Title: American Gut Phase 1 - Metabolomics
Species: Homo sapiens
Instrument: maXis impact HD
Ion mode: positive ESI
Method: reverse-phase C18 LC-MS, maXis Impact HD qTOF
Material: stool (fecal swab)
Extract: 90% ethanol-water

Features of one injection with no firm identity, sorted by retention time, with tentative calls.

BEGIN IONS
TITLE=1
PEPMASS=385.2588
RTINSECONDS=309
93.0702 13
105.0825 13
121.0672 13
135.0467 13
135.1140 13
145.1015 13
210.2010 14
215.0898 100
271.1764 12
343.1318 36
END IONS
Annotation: By mass alone: 145.1015 C11H13+, 93.0702 C7H9+.

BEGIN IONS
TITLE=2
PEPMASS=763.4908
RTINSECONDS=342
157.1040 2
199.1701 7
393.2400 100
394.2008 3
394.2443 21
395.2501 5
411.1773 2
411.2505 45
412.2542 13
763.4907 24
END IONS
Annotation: Tentative composition C48H68NaO6+. Class: Steroids and steroid derivatives.

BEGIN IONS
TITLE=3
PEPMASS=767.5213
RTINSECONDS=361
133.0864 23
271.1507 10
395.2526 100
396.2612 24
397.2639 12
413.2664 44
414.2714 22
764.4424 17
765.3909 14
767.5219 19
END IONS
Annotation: Tentative composition C48H72NaO6+.
Peak assignments: m/z 271.1507 C12H24NaO5+; m/z 395.2526 C24H36NaO3+; m/z 396.2612 C24H37NaO3+•; m/z 414.2714 C24H39NaO4+•; m/z 767.5219 C48H72NaO6+ precursor

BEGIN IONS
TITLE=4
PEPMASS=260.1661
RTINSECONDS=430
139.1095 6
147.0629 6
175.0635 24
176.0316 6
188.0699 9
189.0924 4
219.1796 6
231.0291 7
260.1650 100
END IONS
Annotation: Composition C16H22NO2+; not identified further. This scan alone may not settle the call.

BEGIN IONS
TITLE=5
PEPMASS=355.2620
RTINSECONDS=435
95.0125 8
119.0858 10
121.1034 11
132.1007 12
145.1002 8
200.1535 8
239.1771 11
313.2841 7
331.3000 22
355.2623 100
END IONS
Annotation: Tentative composition C24H35O2+. This scan alone may not settle the call.

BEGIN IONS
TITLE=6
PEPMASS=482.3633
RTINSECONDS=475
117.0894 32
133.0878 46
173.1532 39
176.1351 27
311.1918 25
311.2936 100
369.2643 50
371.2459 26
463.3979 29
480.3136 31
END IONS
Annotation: Not annotated.

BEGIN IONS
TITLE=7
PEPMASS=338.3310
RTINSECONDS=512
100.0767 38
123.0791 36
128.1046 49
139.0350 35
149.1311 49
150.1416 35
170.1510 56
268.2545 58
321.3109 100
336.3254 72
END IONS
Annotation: Unassigned.

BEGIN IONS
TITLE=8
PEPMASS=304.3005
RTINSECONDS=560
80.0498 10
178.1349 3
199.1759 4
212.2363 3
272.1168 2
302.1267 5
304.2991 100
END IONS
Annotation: Tentative composition C21H38N+.

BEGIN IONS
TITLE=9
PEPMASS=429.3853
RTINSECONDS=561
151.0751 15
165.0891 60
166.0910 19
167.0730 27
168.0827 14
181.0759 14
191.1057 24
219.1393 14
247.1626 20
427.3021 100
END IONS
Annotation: No annotation.
